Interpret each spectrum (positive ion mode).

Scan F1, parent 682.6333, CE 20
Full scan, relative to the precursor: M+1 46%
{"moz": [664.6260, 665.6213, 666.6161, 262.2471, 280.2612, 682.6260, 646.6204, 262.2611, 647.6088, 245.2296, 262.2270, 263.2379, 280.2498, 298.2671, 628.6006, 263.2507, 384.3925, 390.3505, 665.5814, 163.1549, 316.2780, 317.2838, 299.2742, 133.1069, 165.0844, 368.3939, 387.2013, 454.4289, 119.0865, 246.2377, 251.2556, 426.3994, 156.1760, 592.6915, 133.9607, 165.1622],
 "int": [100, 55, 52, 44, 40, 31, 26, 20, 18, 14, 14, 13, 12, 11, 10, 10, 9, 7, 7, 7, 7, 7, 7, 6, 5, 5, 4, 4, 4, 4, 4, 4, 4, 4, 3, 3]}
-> Ion C42H84NO5+, likely [M+H]+ of C42H83NO5; structure open. A better scan would help confirm this. Retention time: 348 s.
Peak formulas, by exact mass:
- 664.6260 C42H82NO4+ (loss of H2O)
- 646.6204 C42H80NO3+ (loss of 2 H2O)
- 628.6006 C42H78NO2+ (loss of 3 H2O)
- 454.4289 C28H56NO3+
- 317.2838 C22H37O+
- 299.2742 C22H35+
- 280.2612 C18H34NO+
- 263.2379 C18H31O+
- 119.0865 C9H11+

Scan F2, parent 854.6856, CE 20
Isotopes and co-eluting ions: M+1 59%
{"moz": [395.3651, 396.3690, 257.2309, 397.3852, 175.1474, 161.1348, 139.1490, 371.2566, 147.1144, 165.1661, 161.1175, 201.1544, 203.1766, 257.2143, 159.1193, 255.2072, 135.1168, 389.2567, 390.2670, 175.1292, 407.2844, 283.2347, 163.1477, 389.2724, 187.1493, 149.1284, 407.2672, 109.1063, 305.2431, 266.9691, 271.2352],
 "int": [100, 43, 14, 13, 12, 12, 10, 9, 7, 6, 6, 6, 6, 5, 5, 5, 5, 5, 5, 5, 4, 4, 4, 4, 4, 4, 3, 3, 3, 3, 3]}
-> Ion C53H92NO7+, likely [M+NH4]+ of C53H88O7; structure open. Class: Steroids and steroid derivatives. Retention time: 342 s.
Peak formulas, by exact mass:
- 397.3852 C29H49+
- 395.3651 C29H47+
- 390.2670 C23H36NO4+
- 371.2566 C24H35O3+
- 175.1474 C13H19+
- 161.1175 C8H17O3+
- 139.1490 C10H19+
- 135.1168 C10H15+
Ranked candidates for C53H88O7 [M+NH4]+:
- CC=C(CCC(C)C1CCC2C3CC=C4CC(OC5OC(COC(=O)CCCCCCCC=CCC=CCCCCC)C(O)C(O)C5O)CCC4(C)C3CCC12C)C(C)C (0.15)
- none of these (0.85)

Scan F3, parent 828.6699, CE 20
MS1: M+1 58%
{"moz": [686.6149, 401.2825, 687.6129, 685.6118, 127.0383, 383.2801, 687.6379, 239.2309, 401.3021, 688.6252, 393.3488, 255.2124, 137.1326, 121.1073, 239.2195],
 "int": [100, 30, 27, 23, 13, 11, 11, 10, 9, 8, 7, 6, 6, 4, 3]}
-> Composition C51H90NO7+; not identified further. A better scan would help confirm this. Retention time: 344 s.
Peak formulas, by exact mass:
- 688.6252 C44H82NO4+
- 686.6149 C44H80NO4+
- 685.6118 C45H81O4+
- 401.3021 C26H41O3+
- 401.2825 C29H37O+
- 393.3488 C29H45+
- 383.2801 C22H39O5+
- 255.2124 C19H27+
- 137.1326 C10H17+
- 127.0383 C6H7O3+

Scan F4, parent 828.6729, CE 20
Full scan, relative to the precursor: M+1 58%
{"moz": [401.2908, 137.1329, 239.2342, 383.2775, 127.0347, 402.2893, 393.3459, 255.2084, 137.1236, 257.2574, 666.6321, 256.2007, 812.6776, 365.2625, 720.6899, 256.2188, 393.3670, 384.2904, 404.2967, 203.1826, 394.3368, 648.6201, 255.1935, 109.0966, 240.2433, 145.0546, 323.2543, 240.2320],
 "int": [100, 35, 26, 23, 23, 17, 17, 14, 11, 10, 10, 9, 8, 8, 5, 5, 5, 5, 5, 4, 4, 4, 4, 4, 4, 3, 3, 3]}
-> Ion C51H90NO7+, likely [M+NH4]+ of C51H86O7; structure open. A better scan would help confirm this. Retention time: 339 s.
Peak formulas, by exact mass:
- 402.2893 C21H40NO6+
- 401.2908 C22H41O6+
- 384.2904 C25H38NO2+
- 255.2084 C19H27+
- 137.1329 C10H17+
Ranked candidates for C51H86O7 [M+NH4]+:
- C=C(C)C(C=CC(C)C1CCC2C3CC=C4CC(OC5OC(COC(=O)CCCCCCCCCCCCCCC)C(O)C(O)C5O)CCC4(C)C3CCC12C)CC (0.42)
- none of these (0.58)

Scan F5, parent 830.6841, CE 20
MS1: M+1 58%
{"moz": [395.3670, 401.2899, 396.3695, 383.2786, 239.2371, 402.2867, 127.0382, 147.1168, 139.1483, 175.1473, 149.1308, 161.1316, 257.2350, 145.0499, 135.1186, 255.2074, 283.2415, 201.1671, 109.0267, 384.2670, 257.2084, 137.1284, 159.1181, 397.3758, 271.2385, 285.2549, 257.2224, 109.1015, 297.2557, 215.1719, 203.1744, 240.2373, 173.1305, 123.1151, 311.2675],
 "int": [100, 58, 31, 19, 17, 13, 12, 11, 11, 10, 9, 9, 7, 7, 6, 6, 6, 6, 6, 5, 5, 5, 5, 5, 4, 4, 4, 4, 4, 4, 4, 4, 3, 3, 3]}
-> [M+NH4]+ of C51H88O7; a weak lead is 16:0-Glc-Stigmasterol, CCCCCCCCCCCCCCCC(=O)OCC1OC(OC2CCC3(C)C(=CCC4C3CCC3(C)C(C(C)C=CC(CC)C(C)C)CCC43)C2)C(O)C(O)C1O or something close to it. Class: Steroids and steroid derivatives. Retention time: 351 s.
Peak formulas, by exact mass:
- 402.2867 C21H40NO6+
- 401.2899 C22H41O6+
- 395.3670 C29H47+
- 384.2670 C28H34N+
- 383.2786 C22H39O5+
- 285.2549 C21H33+
- 283.2415 C21H31+
- 257.2084 C15H29O3+
- 239.2371 C16H31O+
- 175.1473 C13H19+
- 161.1316 C12H17+
- 159.1181 C12H15+
- 149.1308 C11H17+
- 147.1168 C11H15+
- 145.0499 C6H9O4+
- 139.1483 C10H19+
- 135.1186 C10H15+
- 127.0382 C6H7O3+
- 109.0267 C6H5O2+
Ranked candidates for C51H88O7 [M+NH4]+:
- 16:0-Glc-Stigmasterol, CCCCCCCCCCCCCCCC(=O)OCC1OC(OC2CCC3(C)C(=CCC4C3CCC3(C)C(C(C)C=CC(CC)C(C)C)CCC43)C2)C(O)C(O)C1O (0.56)
- CCCCCCCCCCCCCCCCC(=O)OCC1OC(OC2CCC3(C)C(=CCC4C3CCC3(C)C(C(C)C=CC(C)C(C)C)CCC43)C2)C(O)C(O)C1O (0.07)
- none of these (0.37)

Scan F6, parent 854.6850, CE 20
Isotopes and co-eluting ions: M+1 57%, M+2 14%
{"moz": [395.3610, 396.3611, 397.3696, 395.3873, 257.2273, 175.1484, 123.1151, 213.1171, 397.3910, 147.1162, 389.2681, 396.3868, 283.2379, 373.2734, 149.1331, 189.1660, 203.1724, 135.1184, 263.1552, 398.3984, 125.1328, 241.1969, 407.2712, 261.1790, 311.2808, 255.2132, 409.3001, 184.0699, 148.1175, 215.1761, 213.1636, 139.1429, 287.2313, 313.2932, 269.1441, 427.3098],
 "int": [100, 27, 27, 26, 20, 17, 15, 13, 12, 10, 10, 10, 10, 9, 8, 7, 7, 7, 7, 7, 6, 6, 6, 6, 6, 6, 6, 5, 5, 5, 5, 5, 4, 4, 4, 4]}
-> Composition C53H92NO7+; not identified further. A better scan would help confirm this. Retention time: 344 s.
Peak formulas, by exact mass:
- 407.2712 C31H35+
- 398.3984 C25H52NO2+
- 397.3696 C25H49O3+
- 396.3868 C25H50NO2+
- 396.3611 C28H46N+
- 395.3873 C26H51O2+
- 389.2681 C24H37O4+
- 373.2734 C24H37O3+
- 257.2273 C19H29+
- 255.2132 C19H27+
- 241.1969 C18H25+
- 213.1636 C16H21+
- 175.1484 C13H19+
- 149.1331 C11H17+
- 147.1162 C11H15+
- 135.1184 C10H15+
- 125.1328 C9H17+
- 123.1151 C9H15+

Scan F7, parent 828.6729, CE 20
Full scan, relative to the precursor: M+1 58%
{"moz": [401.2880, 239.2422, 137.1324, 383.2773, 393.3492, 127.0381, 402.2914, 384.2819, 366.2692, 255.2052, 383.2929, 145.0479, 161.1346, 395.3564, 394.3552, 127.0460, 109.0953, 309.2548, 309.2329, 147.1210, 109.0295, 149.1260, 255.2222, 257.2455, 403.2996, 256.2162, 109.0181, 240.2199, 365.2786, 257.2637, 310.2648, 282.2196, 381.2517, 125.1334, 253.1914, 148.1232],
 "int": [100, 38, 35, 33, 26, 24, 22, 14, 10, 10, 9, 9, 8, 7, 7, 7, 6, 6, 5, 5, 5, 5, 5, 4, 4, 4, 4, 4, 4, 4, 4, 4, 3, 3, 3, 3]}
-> Ion C51H90NO7+, likely [M+NH4]+ of C51H86O7; structure open. A better scan would help confirm this. Retention time: 339 s.
Peak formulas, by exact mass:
- 403.2996 C29H39O+
- 393.3492 C29H45+
- 383.2929 C26H39O2+
- 309.2548 C23H33+
- 257.2455 C16H33O2+
- 145.0479 C6H9O4+
- 137.1324 C10H17+
- 127.0381 C6H7O3+
- 109.0295 C6H5O2+
Ranked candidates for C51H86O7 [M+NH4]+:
- C=C(C)C(C=CC(C)C1CCC2C3CC=C4CC(OC5OC(COC(=O)CCCCCCCCCCCCCCC)C(O)C(O)C5O)CCC4(C)C3CCC12C)CC (0.42)
- none of these (0.58)

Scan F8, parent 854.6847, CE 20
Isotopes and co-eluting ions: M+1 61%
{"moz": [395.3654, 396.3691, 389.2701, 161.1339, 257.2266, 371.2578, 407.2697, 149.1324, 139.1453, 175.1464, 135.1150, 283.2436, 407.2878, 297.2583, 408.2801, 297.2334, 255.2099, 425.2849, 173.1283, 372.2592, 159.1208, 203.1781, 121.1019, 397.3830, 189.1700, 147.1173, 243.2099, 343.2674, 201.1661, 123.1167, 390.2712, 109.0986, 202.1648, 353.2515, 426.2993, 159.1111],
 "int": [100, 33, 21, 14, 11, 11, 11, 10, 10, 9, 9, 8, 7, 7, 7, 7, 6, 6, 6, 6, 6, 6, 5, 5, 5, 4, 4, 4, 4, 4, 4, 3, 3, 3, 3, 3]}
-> Ion C53H92NO7+, likely [M+NH4]+ of C53H88O7; structure open. Retention time: 338 s.
Peak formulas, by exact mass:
- 425.2849 C31H37O+
- 407.2697 C31H35+
- 397.3830 C29H49+
- 395.3654 C29H47+
- 389.2701 C24H37O4+
- 371.2578 C24H35O3+
- 297.2583 C22H33+
- 283.2436 C21H31+
- 257.2266 C19H29+
- 255.2099 C19H27+
- 243.2099 C18H27+
- 203.1781 C15H23+
- 175.1464 C13H19+
- 161.1339 C12H17+
- 149.1324 C11H17+
- 147.1173 C11H15+
- 135.1150 C10H15+
Ranked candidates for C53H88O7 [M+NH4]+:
- CC=C(CCC(C)C1CCC2C3CC=C4CC(OC5OC(COC(=O)CCCCCCCC=CCC=CCCCCC)C(O)C(O)C5O)CCC4(C)C3CCC12C)C(C)C (0.15)
- none of these (0.85)

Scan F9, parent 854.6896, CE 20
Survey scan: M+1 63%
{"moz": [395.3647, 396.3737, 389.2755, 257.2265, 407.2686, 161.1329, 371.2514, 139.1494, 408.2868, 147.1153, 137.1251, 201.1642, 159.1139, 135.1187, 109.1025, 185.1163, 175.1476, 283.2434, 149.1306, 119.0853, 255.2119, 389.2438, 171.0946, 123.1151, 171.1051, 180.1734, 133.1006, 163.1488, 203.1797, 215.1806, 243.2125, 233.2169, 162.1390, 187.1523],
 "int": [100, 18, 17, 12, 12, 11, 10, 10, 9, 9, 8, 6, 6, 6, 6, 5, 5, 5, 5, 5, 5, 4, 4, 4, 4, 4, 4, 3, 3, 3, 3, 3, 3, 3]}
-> Ion C53H92NO7+, likely [M+NH4]+ of C53H88O7; structure open. Retention time: 338 s.
Peak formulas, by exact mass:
- 395.3647 C29H47+
- 389.2438 C27H33O2+
- 283.2434 C21H31+
- 257.2265 C19H29+
- 255.2119 C19H27+
- 201.1642 C15H21+
- 185.1163 C10H17O3+
- 175.1476 C13H19+
- 161.1329 C12H17+
- 147.1153 C11H15+
- 139.1494 C10H19+
- 135.1187 C10H15+
- 123.1151 C9H15+
- 119.0853 C9H11+
- 109.1025 C8H13+
Ranked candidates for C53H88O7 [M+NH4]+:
- CC=C(CCC(C)C1CCC2C3CC=C4CC(OC5OC(COC(=O)CCCCCCCC=CCC=CCCCCC)C(O)C(O)C5O)CCC4(C)C3CCC12C)C(C)C (0.15)
- none of these (0.85)

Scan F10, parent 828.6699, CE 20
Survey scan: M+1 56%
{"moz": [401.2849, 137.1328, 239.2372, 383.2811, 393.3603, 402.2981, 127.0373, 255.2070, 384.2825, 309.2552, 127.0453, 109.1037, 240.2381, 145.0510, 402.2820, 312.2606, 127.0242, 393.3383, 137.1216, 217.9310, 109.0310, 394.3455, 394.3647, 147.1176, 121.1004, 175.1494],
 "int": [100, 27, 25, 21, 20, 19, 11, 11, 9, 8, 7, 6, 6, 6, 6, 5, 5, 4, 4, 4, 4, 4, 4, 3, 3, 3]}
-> Ion C51H90NO7+, likely [M+NH4]+ of C51H86O7; structure open. A better scan would help confirm this. Retention time: 340 s.
Peak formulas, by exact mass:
- 402.2981 C25H40NO3+
- 401.2849 C29H37O+
- 393.3383 C25H45O3+
- 383.2811 C22H39O5+
- 309.2552 C23H33+
- 239.2372 C16H31O+
- 145.0510 C6H9O4+
- 137.1328 C10H17+
- 127.0373 C6H7O3+
- 127.0242 C2H7O6+
Ranked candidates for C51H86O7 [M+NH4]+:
- C=C(C)C(C=CC(C)C1CCC2C3CC=C4CC(OC5OC(COC(=O)CCCCCCCCCCCCCCC)C(O)C(O)C5O)CCC4(C)C3CCC12C)CC (0.42)
- none of these (0.58)

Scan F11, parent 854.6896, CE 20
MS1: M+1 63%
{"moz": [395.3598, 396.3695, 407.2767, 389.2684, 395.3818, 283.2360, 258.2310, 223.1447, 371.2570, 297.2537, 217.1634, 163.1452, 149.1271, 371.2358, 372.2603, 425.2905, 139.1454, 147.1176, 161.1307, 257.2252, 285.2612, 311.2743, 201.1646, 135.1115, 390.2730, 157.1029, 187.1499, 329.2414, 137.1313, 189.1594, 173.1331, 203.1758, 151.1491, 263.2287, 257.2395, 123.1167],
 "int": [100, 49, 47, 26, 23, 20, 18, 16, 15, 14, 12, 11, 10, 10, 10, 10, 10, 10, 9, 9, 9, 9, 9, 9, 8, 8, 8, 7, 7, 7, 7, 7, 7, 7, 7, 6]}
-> Composition C53H92NO7+; not identified further. A better scan would help confirm this. Much of the strong signal is not assigned to this ion. Retention time: 337 s.

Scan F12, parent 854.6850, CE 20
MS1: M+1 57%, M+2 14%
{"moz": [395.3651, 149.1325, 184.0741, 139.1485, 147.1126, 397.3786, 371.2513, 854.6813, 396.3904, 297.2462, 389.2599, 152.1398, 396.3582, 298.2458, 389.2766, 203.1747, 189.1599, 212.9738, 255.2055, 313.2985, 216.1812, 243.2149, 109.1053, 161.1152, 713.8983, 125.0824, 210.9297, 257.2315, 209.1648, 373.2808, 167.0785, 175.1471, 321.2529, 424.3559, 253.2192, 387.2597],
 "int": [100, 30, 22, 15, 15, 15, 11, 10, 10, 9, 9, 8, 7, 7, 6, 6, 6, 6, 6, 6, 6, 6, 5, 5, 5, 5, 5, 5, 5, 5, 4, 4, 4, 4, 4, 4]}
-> Tentative composition C53H92NO7+. Retention time: 344 s.
Peak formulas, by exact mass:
- 854.6813 C53H92NO7+ precursor
- 424.3559 C29H46NO+
- 397.3786 C29H49+
- 395.3651 C29H47+
- 184.0741 C12H10NO+
- 175.1471 C13H19+
- 149.1325 C11H17+
- 139.1485 C10H19+

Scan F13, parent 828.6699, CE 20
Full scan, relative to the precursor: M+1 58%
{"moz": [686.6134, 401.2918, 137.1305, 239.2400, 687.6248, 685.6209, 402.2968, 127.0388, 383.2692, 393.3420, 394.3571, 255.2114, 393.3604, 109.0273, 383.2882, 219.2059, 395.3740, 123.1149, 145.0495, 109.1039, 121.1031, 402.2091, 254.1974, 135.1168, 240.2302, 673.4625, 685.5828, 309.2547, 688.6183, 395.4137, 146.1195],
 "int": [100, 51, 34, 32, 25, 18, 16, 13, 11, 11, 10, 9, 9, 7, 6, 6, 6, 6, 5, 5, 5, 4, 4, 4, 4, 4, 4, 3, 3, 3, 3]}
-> Composition C51H90NO7+; not identified further. A better scan would help confirm this. Retention time: 344 s.
Peak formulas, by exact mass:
- 687.6248 C45H83O4+
- 686.6134 C44H80NO4+
- 401.2918 C22H41O6+
- 383.2692 C29H35+
- 255.2114 C19H27+
- 240.2302 C15H30NO+
- 145.0495 C6H9O4+
- 135.1168 C10H15+
- 127.0388 C6H7O3+
- 109.0273 C6H5O2+

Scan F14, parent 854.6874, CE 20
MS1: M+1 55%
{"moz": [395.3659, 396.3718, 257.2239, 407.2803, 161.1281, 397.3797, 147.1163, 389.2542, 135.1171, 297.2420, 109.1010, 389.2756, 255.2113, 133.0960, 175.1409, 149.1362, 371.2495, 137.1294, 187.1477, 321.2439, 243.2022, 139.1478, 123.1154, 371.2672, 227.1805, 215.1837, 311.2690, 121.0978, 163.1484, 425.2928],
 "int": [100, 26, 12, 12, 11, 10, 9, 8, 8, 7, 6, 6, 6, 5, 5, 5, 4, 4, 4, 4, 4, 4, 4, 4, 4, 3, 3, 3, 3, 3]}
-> Ion C53H92NO7+, likely [M+NH4]+ of C53H88O7; structure open. Retention time: 341 s.
Peak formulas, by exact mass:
- 407.2803 C24H39O5+
- 397.3797 C29H49+
- 395.3659 C29H47+
- 389.2542 C20H37O7+
- 297.2420 C18H33O3+
- 257.2239 C19H29+
- 255.2113 C19H27+
- 187.1477 C14H19+
- 147.1163 C11H15+
- 135.1171 C10H15+
- 109.1010 C8H13+
Ranked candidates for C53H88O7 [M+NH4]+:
- CC=C(CCC(C)C1CCC2C3CC=C4CC(OC5OC(COC(=O)CCCCCCCC=CCC=CCCCCC)C(O)C(O)C5O)CCC4(C)C3CCC12C)C(C)C (0.15)
- none of these (0.85)

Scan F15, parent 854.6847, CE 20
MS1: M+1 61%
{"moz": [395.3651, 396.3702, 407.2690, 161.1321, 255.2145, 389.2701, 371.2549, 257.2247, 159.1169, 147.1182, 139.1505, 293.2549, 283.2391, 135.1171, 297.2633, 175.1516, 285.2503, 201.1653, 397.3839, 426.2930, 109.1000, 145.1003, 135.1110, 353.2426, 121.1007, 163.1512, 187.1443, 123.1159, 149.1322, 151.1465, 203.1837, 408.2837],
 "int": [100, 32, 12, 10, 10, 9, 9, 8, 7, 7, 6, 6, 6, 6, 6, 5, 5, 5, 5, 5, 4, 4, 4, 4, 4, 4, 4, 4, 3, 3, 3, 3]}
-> Ion C53H92NO7+, likely [M+NH4]+ of C53H88O7; structure open. Class: Steroids and steroid derivatives. Retention time: 339 s.
Peak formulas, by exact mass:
- 407.2690 C31H35+
- 397.3839 C29H49+
- 395.3651 C29H47+
- 389.2701 C24H37O4+
- 371.2549 C24H35O3+
- 283.2391 C21H31+
- 257.2247 C19H29+
- 201.1653 C15H21+
- 161.1321 C12H17+
- 159.1169 C12H15+
- 147.1182 C11H15+
- 145.1003 C11H13+
- 135.1171 C10H15+
- 109.1000 C8H13+
Ranked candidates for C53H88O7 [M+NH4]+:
- CC=C(CCC(C)C1CCC2C3CC=C4CC(OC5OC(COC(=O)CCCCCCCC=CCC=CCCCCC)C(O)C(O)C5O)CCC4(C)C3CCC12C)C(C)C (0.15)
- none of these (0.85)

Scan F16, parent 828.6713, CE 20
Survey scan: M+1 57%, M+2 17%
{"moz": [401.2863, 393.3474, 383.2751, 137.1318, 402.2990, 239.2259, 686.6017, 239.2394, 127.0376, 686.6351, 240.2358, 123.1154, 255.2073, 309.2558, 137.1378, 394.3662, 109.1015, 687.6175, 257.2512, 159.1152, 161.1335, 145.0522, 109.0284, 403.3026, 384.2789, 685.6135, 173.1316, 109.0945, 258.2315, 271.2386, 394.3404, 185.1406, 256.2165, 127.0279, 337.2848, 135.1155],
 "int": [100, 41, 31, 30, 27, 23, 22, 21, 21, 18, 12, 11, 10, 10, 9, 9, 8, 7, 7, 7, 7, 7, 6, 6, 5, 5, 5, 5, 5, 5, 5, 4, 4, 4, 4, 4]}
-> Composition C51H90NO7+; not identified further. Class: Steroids and steroid derivatives. A better scan would help confirm this. Retention time: 343 s.
Peak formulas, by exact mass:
- 687.6175 C41H83O7+
- 685.6135 C45H81O4+
- 402.2990 C25H40NO3+
- 394.3662 C25H48NO2+
- 393.3474 C29H45+
- 309.2558 C23H33+
- 239.2394 C16H31O+
- 173.1316 C13H17+
- 161.1335 C12H17+
- 159.1152 C12H15+
- 137.1318 C10H17+
- 135.1155 C10H15+
- 127.0376 C6H7O3+
- 123.1154 C9H15+
- 109.1015 C8H13+
- 109.0284 C6H5O2+

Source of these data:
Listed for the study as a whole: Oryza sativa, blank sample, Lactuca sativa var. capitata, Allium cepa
Mass spectrometer: Waters Xevo G2 Q-Tof
Sample metadata: growth med: soil (promix and vermiculite); organism: Momordica charantia var. pavel; cultivar: Hakujugemu; tissue: leaf, stem
Project: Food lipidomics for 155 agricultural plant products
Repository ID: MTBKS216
